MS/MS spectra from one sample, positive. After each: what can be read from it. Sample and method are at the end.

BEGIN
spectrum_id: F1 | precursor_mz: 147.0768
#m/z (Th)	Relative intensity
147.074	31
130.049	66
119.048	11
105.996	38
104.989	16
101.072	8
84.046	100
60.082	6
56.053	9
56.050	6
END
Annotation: Likely Glutamine, NC(=O)CCC(N)C(=O)O (C5H10N2O3, [M+H]+). Observed at 0.4 min.
Peaks:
  56.050 C3H6N+
  60.082 C3H10N+
  84.046 C4H6NO+
  101.072 C4H9N2O+
  130.049 C5H8NO3+
Structure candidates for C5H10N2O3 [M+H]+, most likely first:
  0.87 Glutamine, NC(=O)CCC(N)C(=O)O
  0.13 something else

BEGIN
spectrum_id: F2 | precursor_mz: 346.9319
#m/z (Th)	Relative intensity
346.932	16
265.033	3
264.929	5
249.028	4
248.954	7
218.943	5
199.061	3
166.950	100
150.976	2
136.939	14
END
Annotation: Reads as inorganic or metal-containing ion. Observed at 0.4 min.

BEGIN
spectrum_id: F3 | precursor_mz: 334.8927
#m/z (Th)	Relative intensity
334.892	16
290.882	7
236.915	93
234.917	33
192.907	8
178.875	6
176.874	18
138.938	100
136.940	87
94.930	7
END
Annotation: Reads as inorganic or metal-containing ion. Observed at 0.5 min.

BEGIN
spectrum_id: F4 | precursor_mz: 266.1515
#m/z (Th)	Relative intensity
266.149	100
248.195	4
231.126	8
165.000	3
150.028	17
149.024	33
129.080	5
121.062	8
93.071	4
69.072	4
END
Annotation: Ion formula probably C13H25KNO2+. This ion alone may not settle the call. Observed at 0.5 min.

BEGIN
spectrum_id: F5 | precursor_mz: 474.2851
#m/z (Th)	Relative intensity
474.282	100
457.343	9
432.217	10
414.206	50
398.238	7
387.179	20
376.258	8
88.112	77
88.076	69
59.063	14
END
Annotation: Tentative formulas, best first: C27H40NO6+ (score 0.32, explains 61%). Fragments with one fitting formula: 88.112 C5H14N+, 88.076 C4H10NO+. Observed at 0.6 min.

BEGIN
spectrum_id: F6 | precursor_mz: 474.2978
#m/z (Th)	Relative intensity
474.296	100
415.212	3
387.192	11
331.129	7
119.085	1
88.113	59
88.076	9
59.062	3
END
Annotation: Tentative formulas, best first: C24H45NO6P+ (score 0.48, explains 86%). Fragments with one fitting formula: 88.113 C5H14N+, 88.076 C4H10NO+. Observed at 0.7 min.

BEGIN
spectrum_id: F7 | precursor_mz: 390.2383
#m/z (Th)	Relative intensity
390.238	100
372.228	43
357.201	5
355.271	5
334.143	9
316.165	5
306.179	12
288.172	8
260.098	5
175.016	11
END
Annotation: C21H32N3O4+; most likely C21H31N3O4 as [M+H]+. No structure assigned. Observed at 0.8 min.
Peaks:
  306.179 C16H24N3O3+
  316.165 C17H22N3O3+
  372.228 C21H30N3O3+
  390.238 precursor

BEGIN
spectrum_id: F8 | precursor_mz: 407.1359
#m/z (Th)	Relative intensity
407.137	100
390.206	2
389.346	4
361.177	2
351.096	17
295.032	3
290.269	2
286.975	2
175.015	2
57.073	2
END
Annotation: Ion formula probably C21H24KN2O4+. This ion alone may not settle the call. Observed at 0.8 min.
Peaks:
  175.015 C8H8KO2+
  351.096 C19H20KO4+
  407.137 precursor

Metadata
Organism or sample type: Homo sapiens
Preparation in this study: Serum lipid extraction.
Material: serum
Clinical group: benign multiple sclerosis
Method: LC-QTOF positive mode
Title: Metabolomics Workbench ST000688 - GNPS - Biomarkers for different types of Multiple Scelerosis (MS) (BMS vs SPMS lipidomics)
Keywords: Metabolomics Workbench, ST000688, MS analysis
